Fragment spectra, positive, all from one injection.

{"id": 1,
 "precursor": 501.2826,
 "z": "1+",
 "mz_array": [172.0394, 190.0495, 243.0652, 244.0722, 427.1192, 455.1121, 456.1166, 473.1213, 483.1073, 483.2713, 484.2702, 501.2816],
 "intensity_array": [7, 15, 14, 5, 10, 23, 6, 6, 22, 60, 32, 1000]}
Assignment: Composition C27H42NaO7+; not identified further. A better scan would help confirm this. RT = 309 s

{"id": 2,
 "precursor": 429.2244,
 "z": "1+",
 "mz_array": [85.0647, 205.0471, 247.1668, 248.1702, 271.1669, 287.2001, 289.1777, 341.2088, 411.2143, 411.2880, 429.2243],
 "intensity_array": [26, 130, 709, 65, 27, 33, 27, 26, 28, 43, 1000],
 "ion": ["", "C9H10NaO4+", "C14H24NaO2+ loss of C9H10O4", "", "", "C19H27O2+ loss of C4H7NaO4", "", "", "", "", "precursor"]}
Assignment: C23H34NaO6+; most likely C23H34O6 as [M+Na]+. No structure assigned. RT = 298 s

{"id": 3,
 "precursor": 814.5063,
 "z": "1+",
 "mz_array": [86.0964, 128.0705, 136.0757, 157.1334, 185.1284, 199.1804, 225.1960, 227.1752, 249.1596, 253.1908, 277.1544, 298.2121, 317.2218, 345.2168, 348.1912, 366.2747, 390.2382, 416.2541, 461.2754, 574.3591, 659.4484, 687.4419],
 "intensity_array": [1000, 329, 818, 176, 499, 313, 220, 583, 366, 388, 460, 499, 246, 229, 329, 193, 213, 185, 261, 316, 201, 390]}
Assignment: Small ions: 157.1334 C8H17N2O+, 136.0757 C8H10NO+, 128.0705 C6H10NO2+, 86.0964 C5H12N+. Possible markers: 136.0757 (tyrosine immonium), 86.0964 (leucine or isoleucine immonium). No confident formula. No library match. RT = 316 s

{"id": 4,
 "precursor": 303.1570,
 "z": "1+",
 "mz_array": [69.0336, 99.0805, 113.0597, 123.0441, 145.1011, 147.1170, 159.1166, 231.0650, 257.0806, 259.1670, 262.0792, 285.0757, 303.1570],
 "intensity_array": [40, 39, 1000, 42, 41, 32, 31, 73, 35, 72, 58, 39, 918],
 "ion": ["C4H5O+", "", "C6H9O2+ loss of C10H15NaO2", "C7H7O2+ loss of C9H17NaO2", "C11H13+ loss of C5H11NaO4", "", "", "", "", "C15H24NaO2+ loss of CO2", "", "", "precursor"]}
Assignment: Likely CC1CCCC=CC2CC(O)CC2C(O)C=CC(=O)O1 (C16H24O4, [M+Na]+). RT = 308 s.
Structure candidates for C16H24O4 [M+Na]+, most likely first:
- CC1CCCC=CC2CC(O)CC2C(O)C=CC(=O)O1 (70%)
- CC1CCC2C(C)C(=O)OC34CC23C1CCC(C)(O)O4 (7%)
- not listed (23%)

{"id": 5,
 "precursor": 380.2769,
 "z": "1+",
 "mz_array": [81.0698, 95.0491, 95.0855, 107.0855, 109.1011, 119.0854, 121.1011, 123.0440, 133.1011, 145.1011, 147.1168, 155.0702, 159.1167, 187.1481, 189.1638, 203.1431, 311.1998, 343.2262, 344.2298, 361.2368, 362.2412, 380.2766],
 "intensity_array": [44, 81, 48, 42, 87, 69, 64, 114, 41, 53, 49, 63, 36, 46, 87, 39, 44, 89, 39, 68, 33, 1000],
 "ion": ["C6H9+", "C6H7O+", "C7H11+", "C8H11+", "C8H13+", "C9H11+", "", "C7H7O2+", "C10H13+", "C11H13+", "C11H15+", "C8H11O3+", "C12H15+", "C14H19+ loss of C6H20NNaO4", "C14H21+ loss of C6H18NNaO4", "C14H19O+ loss of C6H20NNaO3", "", "", "", "", "", "precursor"]}
Assignment: Tentative composition C20H39NNaO4+. Another ion of the same compound would help confirm this. RT = 303 s

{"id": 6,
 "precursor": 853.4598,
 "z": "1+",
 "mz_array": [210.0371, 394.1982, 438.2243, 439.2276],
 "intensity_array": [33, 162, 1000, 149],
 "ion": ["", "C22H29NNaO4+", "C24H33NNaO5+", ""]}
Assignment: Tentative composition C48H66N2NaO10+. Another ion of the same compound would help confirm this. RT = 301 s

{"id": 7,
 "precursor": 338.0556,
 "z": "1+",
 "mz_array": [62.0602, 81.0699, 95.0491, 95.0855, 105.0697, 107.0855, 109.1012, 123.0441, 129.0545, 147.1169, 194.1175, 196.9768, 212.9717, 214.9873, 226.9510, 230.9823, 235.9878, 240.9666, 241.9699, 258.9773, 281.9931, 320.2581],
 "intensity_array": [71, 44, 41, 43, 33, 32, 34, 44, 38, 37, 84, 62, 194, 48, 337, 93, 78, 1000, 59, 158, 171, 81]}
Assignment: Likely inorganic or metal-containing ion. RT = 306 s

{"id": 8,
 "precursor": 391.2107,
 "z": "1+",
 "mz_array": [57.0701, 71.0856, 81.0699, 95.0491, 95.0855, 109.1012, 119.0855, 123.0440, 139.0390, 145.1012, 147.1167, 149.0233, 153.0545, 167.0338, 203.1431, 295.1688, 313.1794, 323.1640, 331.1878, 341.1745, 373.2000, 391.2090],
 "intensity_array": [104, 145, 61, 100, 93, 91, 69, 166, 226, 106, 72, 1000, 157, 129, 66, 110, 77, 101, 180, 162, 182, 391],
 "ion": ["C4H9+", "C5H11+", "C6H9+", "C6H7O+", "C7H11+", "C8H13+", "C9H11+", "C7H7O2+", "C7H7O3+", "C11H13+", "C11H15+", "C8H5O3+", "C8H9O3+", "C8H7O4+", "C14H19O+ loss of C8H12O5", "C20H23O2+ loss of C2H8O4", "C20H25O3+ loss of C2H6O3", "C21H23O3+ loss of CH8O3", "", "C21H25O4+ loss of CH6O2", "C22H29O5+ loss of H2O", "precursor"]}
Assignment: Composition C22H31O6+; not identified further. A better scan would help confirm this. RT = 299 s

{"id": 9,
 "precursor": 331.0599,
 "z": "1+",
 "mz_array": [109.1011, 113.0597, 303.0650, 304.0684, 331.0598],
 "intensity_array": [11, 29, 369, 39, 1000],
 "ion": ["", "", "C19H11O4+ loss of CO", "", "precursor"]}
Assignment: Tentative composition C20H11O5+. RT = 305 s.
Structure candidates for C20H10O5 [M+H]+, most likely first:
- O=C1C(O)=c2c(c3ccc(=O)c4c(O)ccc2c4-3)-c2cccc(O)c21 (25%)
- not listed (75%)

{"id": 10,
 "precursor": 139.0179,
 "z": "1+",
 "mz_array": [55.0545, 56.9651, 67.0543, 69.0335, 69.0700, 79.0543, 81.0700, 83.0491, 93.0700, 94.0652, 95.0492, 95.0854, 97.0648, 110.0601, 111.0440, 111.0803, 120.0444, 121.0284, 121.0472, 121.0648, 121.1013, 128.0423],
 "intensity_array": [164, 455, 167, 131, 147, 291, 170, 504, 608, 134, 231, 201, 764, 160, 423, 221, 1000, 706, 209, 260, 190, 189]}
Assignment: Likely calcium adduct ion: CaC4H7N2O+. A better scan would help confirm this. RT = 308 s

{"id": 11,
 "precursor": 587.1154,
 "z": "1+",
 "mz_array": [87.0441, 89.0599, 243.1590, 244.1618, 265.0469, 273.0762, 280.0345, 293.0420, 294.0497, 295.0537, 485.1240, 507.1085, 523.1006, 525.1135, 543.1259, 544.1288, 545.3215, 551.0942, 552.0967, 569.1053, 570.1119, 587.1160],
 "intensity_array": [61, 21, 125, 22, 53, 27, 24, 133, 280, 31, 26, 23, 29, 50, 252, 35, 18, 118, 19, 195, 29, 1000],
 "ion": ["C4H7O2+", "C4H9O2+", "", "", "C14H10NaO4+", "C15H13O5+", "", "C15H10NaO5+", "C15H11NaO5+•", "", "C28H21O8+ loss of CH3NaO4", "", "C28H20NaO9+ loss of CH2O2 + H2O", "", "C28H24NaO10+ loss of CO2", "", "", "", "", "C29H22NaO11+ loss of H2O", "C29H23NaO11+•", "precursor"]}
Assignment: C29H24NaO12+; most likely C29H24O12 as [M+Na]+. No structure assigned. RT = 309 s

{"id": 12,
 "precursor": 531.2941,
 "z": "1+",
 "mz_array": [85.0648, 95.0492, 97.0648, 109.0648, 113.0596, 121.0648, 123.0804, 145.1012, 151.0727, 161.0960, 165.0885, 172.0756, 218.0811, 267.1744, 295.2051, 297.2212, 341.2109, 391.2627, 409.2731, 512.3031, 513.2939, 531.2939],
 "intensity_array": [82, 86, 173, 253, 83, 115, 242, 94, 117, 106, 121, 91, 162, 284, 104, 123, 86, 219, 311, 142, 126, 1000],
 "ion": ["C5H9O+", "C6H7O+", "C6H9O+", "C7H9O+", "C6H9O2+", "C8H9O+", "C8H11O+", "C11H13+", "", "C11H13O+", "", "", "", "C19H23O+", "C21H27O+", "C21H29O+", "C22H29O3+ loss of C8H14O5", "C27H35O2+ loss of C3H8O6", "C27H37O3+ loss of C3H6O5", "", "", "precursor"]}
Assignment: Tentative composition C30H43O8+. RT = 297 s

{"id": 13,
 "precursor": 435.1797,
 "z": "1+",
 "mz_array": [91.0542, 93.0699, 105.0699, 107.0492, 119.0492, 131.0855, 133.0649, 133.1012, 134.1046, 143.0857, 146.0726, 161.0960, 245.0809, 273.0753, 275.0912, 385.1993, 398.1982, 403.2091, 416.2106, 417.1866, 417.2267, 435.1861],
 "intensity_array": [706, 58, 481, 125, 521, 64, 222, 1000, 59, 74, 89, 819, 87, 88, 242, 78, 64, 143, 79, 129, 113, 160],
 "ion": ["C7H7+", "C7H9+", "C8H9+", "C7H7O+", "C8H7O+", "C10H11+", "C9H9O+", "C10H13+", "", "C11H11+", "", "C11H13O+", "C14H13O4+ loss of C12H14O2", "C15H13O5+ loss of C11H14O", "C15H15O5+ loss of C11H12O", "", "", "", "", "", "", ""]}
Assignment: Tentative composition C26H27O6+. RT = 296 s

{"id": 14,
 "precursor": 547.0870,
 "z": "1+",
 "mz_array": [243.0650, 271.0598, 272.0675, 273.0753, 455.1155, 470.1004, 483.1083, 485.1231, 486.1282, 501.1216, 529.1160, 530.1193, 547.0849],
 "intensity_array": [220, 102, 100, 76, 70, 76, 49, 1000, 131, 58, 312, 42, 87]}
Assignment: Composition C28H19O12+; not identified further. A better scan would help confirm this. Much of the strong signal is not assigned to this ion. RT = 304 s

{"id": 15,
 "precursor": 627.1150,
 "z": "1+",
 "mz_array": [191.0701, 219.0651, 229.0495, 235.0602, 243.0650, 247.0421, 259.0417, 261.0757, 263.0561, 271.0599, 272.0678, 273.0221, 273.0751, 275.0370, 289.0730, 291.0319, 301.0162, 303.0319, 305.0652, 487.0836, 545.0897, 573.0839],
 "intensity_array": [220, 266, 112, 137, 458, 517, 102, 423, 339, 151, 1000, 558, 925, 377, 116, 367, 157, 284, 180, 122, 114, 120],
 "ion": ["C11H11O3+", "C12H11O4+", "C13H9O4+", "C12H11O5+", "C14H11O4+", "C13H11O3S+", "C14H11O3S+", "C14H13O5+", "", "C15H11O5+", "C15H12O5+•", "C14H9O4S+", "C15H13O5+", "C14H11O4S+", "C12H17O6S+", "C14H11O5S+", "C15H9O5S+", "C15H11O5S+", "C15H13O7+", "C27H19O7S+ loss of C3H8O6", "C29H21O9S+ loss of CH6O4", "C30H21O10S+ loss of 3 H2O"]}
Assignment: Tentative composition C30H27O13S+. Another ion of the same compound would help confirm this. RT = 307 s

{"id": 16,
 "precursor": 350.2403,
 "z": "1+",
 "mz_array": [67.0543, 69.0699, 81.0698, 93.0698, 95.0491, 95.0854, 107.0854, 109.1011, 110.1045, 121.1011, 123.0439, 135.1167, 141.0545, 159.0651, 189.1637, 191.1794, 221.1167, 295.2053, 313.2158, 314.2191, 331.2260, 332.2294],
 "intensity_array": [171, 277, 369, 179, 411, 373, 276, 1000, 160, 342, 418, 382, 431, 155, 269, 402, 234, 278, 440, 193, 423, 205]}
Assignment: C21H33O4+; most likely C21H32O4 as [M+H]+. No structure assigned. The selected precursor is its M+1 isotope peak. RT = 314 s

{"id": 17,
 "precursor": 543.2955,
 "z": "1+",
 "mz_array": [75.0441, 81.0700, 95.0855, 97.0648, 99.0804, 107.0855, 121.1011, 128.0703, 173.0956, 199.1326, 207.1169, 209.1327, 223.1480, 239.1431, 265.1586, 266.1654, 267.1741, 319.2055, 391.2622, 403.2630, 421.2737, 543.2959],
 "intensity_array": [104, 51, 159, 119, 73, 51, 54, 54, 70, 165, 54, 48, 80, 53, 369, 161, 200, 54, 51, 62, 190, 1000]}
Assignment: Small ions: 173.0956 C12H13O+, 128.0703 C6H10NO2+, 107.0855 C8H11+, 99.0804 C6H11O+, 97.0648 C6H9O+, 95.0855 C7H11+, 81.0700 C6H9+, 75.0441 C3H7O2+. No confident formula. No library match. RT = 295 s

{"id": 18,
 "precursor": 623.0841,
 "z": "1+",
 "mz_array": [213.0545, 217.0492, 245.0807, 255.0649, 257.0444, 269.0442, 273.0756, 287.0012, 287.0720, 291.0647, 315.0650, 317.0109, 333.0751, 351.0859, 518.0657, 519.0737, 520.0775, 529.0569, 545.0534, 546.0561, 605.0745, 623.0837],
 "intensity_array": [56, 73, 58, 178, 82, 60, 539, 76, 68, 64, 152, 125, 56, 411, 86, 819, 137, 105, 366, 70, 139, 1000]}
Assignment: Mass differences fit H2O to 605.0745. Ranked ion formulas (unconfirmed): C22H27N2O15S2+ 0.75. Top candidate: [M+H]+ of C22H26N2O15S2. Under C22H27N2O15S2+: peaks explained: 605.0745 C22H25N2O14S2+, 545.0534 C20H21N2O12S2+, 529.0569 C20H21N2O11S2+, 519.0737 C19H23N2O11S2+. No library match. RT = 316 s

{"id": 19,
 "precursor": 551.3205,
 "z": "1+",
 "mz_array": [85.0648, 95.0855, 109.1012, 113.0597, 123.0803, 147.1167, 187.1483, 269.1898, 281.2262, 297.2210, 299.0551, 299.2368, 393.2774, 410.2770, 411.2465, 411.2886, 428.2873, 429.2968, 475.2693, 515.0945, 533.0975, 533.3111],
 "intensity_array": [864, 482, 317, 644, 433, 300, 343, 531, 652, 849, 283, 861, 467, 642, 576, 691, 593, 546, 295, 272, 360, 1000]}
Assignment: Mass differences fit H2O to 533.3111. Small ions: 147.1167 C11H15+, 123.0803 C8H11O+, 113.0597 C6H9O2+, 109.1012 C8H13+, 95.0855 C7H11+, 85.0648 C5H9O+. No confident formula. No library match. RT = 302 s

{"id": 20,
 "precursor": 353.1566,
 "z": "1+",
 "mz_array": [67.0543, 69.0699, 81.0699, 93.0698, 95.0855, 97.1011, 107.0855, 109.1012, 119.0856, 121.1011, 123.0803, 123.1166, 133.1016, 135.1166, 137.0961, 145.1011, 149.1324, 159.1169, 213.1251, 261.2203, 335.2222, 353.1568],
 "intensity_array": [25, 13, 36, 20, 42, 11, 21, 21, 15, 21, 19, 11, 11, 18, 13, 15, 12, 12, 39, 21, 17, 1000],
 "ion": ["C5H7+", "C5H9+", "C6H9+", "C7H9+", "C7H11+", "C7H13+", "C8H11+", "C8H13+", "C9H11+", "", "C8H11O+", "C9H15+", "C10H13+", "C10H15+", "C9H13O+", "C11H13+", "C11H17+", "C12H15+ loss of C4H11NaO7", "C13H18NaO+ loss of C3H8O6", "", "", "precursor"]}
Assignment: C16H26NaO7+; most likely C16H26O7 as [M+Na]+. No structure assigned. RT = 307 s

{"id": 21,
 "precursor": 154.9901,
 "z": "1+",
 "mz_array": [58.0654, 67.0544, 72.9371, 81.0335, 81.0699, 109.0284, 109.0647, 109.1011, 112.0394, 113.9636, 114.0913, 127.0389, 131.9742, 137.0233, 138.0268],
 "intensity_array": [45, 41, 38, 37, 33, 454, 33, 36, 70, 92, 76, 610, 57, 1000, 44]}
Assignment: Likely iron adduct ion: FeC4H7N2O+. A better scan would help confirm this. RT = 310 s

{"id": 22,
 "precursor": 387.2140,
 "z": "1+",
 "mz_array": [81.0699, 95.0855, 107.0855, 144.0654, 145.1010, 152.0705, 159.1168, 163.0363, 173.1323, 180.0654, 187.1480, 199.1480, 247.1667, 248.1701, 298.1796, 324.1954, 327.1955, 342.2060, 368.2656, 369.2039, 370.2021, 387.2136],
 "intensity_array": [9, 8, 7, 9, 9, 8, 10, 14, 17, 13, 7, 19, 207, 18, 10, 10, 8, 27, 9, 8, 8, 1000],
 "ion": ["C6H9+", "", "", "", "C11H13+", "", "C12H15+", "C7H8NaO3+", "C13H17+", "", "", "C15H19+ loss of C6H13NaO5", "C14H24NaO2+ loss of C7H8O3", "", "", "", "", "", "", "", "", "precursor"]}
Assignment: C21H32NaO5+; most likely C21H32O5 as [M+Na]+. No structure assigned. RT = 314 s

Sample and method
Sample origin: Alternaria
Mass spectrometer: Q Exactive
Preparation in this study: 3 weeks solid Cheerios culture, ethyl acetate extraction, resuspended in 9:1 methanol-water with sulfadimethoxine; Vanquish C18 (Kinetex) reverse phase, Q Exactive Plus, positive ESI.
This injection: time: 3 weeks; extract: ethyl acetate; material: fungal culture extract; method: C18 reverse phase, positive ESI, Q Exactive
Dataset: Chemical and Genetic Fungal Diversity
Keywords: LCMS, ALTERNARIA
